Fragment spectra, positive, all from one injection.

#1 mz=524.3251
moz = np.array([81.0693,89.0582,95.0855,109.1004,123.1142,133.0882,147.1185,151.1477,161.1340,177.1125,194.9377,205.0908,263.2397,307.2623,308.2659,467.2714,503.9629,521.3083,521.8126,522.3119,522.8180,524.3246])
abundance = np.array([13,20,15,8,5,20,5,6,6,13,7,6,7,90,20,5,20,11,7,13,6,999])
By mass alone: 151.1477 C11H19+, 95.0855 C7H11+, 81.0693 C6H9+. Formula: undetermined. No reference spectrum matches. Elutes at 405 s.

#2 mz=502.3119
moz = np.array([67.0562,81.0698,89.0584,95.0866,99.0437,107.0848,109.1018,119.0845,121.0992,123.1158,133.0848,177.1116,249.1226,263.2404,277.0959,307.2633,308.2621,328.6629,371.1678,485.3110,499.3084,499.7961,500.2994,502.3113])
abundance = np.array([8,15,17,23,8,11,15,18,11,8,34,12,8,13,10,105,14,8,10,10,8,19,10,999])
By mass alone: 107.0848 C8H11+, 99.0437 C5H7O2+, 81.0698 C6H9+. Formula: undetermined. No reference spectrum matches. Elutes at 405 s.

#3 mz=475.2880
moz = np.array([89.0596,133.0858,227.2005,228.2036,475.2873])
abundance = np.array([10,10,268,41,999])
Ranked ion formulas (unconfirmed): C22H44NaO9+, score 0.16; C28H43O4S+, score 0.13. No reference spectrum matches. Elutes at 413 s.

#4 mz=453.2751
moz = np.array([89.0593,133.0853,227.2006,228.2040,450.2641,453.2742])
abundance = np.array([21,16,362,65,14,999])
[M+H]+ of C27H36N2O4; best candidate, uncertain: Repaglinide, CCOc1cc(CC(=O)NC(CC(C)C)c2ccccc2N2CCCCC2)ccc1C(=O)O. A better scan would help confirm this. Elutes at 414 s.
Peak assignments: 227.2006: C14H27O2+
Candidates for C27H36N2O4 [M+H]+, with the chance of each: Repaglinide, CCOc1cc(CC(=O)NC(CC(C)C)c2ccccc2N2CCCCC2)ccc1C(=O)O: 0.56; not listed: 0.44

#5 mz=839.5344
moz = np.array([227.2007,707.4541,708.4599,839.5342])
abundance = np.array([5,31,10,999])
[M+Na]+ of C40H80O16; a weak lead is CCCCCCCCCCCC(=O)OCCOCCOCCOCCOCCOCCOCCOCCOCCOCCOCCOCCOCCOCCO or something close to it. Elutes at 416 s.
Peak assignments: 839.5342: precursor; 707.4541: C34H68NaO13+ loss of C6H12O3; 227.2007: C14H27O2+

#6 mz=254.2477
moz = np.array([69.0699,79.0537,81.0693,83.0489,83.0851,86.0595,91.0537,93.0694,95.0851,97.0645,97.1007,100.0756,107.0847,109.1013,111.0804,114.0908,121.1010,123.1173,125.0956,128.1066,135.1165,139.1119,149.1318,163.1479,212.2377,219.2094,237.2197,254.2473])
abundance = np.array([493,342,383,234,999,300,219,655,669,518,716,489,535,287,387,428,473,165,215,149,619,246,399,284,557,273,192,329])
Likely formula C16H31NO ([M+H]+, ion C16H32NO+). Likely class: Fatty Acyls. Elutes at 434 s.
Peak assignments: 254.2473: precursor; 212.2377: C14H30N+ loss of C2H2O; 139.1119: C9H15O+ loss of C7H17N; 135.1165: C10H15+ loss of C6H17NO; 128.1066: C7H14NO+ loss of C9H18; 125.0956: C8H13O+ loss of C8H19N; 123.1173: C9H15+ loss of C7H17NO; 121.1010: C9H13+ loss of C7H19NO; 114.0908: C6H12NO+ loss of C10H20; 111.0804: C7H11O+ loss of C9H21N; 109.1013: C8H13+ loss of C8H19NO; 107.0847: C8H11+ loss of C8H21NO; 100.0756: C5H10NO+ loss of C11H22; 97.1007: C7H13+ loss of C9H19NO; 97.0645: C6H9O+ loss of C10H23N; 95.0851: C7H11+ loss of C9H21NO; 93.0694: C7H9+ loss of C9H23NO; 91.0537: C7H7+ loss of C9H25NO; 86.0595: C4H8NO+ loss of C12H24; 83.0851: C6H11+ loss of C10H21NO; 83.0489: C5H7O+ loss of C11H25N; 81.0693: C6H9+ loss of C10H23NO; 79.0537: C6H7+ loss of C10H25NO; 69.0699: C5H9+ loss of C11H23NO

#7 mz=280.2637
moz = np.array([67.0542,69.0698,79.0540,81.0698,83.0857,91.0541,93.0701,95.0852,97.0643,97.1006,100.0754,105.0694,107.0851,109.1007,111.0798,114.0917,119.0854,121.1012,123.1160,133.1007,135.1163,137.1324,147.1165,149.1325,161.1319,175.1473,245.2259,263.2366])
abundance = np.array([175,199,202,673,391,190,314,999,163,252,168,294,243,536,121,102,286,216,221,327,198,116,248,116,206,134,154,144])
Tentatively the lipid FA 18:2 amide (C18H33NO, [M+H]+). Elutes at 448 s.
Peak assignments: 263.2366: C18H31O+ loss of NH3; 245.2259: C18H29+ loss of H2O + NH3; 149.1325: C11H17+ loss of C7H17NO; 147.1165: C11H15+ loss of C7H19NO; 137.1324: C10H17+ loss of C8H17NO; 135.1163: C10H15+ loss of C8H19NO; 133.1007: C10H13+ loss of C8H21NO; 123.1160: C9H15+ loss of C9H19NO; 121.1012: C9H13+ loss of C9H21NO; 119.0854: C9H11+ loss of C9H23NO; 114.0917: C6H12NO+ loss of C12H22; 111.0798: C7H11O+ loss of C11H23N; 109.1007: C8H13+ loss of C10H21NO; 107.0851: C8H11+ loss of C10H23NO; 105.0694: C8H9+ loss of C10H25NO; 100.0754: C5H10NO+ loss of C13H24; 97.1006: C7H13+ loss of C11H21NO; 97.0643: C6H9O+ loss of C12H25N; 95.0852: C7H11+ loss of C11H23NO; 93.0701: C7H9+ loss of C11H25NO; 91.0541: C7H7+ loss of C11H27NO; 83.0857: C6H11+ loss of C12H23NO; 81.0698: C6H9+ loss of C12H25NO; 79.0540: C6H7+; 69.0698: C5H9+; 67.0542: C5H7+

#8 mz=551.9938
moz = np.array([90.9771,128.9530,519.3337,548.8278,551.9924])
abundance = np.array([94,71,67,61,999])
Likely inorganic or metal-containing ion. Elutes at 450 s.

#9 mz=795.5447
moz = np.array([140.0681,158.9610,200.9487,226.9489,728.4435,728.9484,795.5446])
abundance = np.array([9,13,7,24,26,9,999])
Ion formula probably C39H80NaO14+. This ion alone may not settle the call. Elutes at 459 s.

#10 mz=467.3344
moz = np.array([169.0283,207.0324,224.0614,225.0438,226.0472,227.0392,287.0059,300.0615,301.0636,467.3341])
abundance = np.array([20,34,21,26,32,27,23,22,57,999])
Likely siloxane background ion. A better scan would help confirm this. Elutes at 460 s.

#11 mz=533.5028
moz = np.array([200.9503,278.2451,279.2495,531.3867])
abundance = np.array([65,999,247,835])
Ion formula probably C32H66N2NaO2+. Elutes at 467 s.

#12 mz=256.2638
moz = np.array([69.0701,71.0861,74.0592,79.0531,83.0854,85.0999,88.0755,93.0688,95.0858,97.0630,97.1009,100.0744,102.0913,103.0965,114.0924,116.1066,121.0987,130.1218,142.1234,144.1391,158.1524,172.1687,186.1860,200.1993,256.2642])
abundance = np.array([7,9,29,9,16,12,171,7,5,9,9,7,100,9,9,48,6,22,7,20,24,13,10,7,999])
[M+H]+ of C16H33NO; probably Palmitamide, CCCCCCCCCCCCCCCC(N)=O or a near isomer. Likely class: Fatty Acyls. Elutes at 468 s.
Peak assignments: 256.2642: precursor; 186.1860: C11H24NO+ loss of C5H10; 172.1687: C10H22NO+ loss of C6H12; 130.1218: C7H16NO+ loss of C9H18; 116.1066: C6H14NO+ loss of C10H20; 102.0913: C5H12NO+ loss of C11H22; 97.1009: C7H13+ loss of C9H21NO; 93.0688: C7H9+ loss of C9H25NO; 88.0755: C4H10NO+ loss of C12H24; 83.0854: C6H11+ loss of C10H23NO; 79.0531: C6H7+ loss of C10H27NO; 74.0592: C3H8NO+ loss of C13H26; 71.0861: C5H11+ loss of C11H23NO; 69.0701: C5H9+ loss of C11H25NO
Candidates for C16H33NO [M+H]+, with the chance of each: Palmitamide, CCCCCCCCCCCCCCCC(N)=O: 0.75; not listed: 0.25

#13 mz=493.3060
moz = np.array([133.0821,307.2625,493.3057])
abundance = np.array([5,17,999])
Ion formula probably C30H41N2O4+. A better scan would help confirm this. Elutes at 473 s.
Peak assignments: 493.3057: precursor; 307.2625: C20H35O2+ loss of C10H6N2O2

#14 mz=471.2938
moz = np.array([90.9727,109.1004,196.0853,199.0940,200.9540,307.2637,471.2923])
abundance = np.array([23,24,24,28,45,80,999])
Ion formula probably C25H43O8+. A better scan would help confirm this. Elutes at 474 s.

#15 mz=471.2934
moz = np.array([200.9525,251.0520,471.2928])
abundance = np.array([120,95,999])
Ion formula probably C25H43O8+. A better scan would help confirm this. Elutes at 475 s.

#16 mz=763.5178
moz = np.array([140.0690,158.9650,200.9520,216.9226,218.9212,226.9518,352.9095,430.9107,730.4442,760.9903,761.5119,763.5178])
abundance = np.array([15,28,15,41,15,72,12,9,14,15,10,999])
Ion formula probably C38H76NaO13+. A better scan would help confirm this. Elutes at 493 s.

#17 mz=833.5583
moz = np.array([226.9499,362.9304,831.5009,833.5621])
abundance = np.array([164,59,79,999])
Ion formula probably C42H82NaO14+. This ion alone may not settle the call. Elutes at 500 s.

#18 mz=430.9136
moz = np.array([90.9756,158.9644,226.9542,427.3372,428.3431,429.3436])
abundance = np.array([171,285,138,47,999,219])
Reads as salt cluster ion (C6H6O12Na7+). Elutes at 518 s.

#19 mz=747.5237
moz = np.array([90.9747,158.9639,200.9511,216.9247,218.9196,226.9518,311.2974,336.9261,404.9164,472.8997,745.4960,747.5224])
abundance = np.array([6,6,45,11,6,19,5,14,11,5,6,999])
Ion formula probably C38H76NaO12+. A better scan would help confirm this. Elutes at 528 s.

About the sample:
Source given for the study: Marine Sediment
Instrument: impact
Sample metadata: extract: 50% methanol; method: C18 RP-UHPLC, positive mode, Bruker maXis Impact; material: marine reef sediment
Data set: SEED Sediment Samples Dec 2018
Accession: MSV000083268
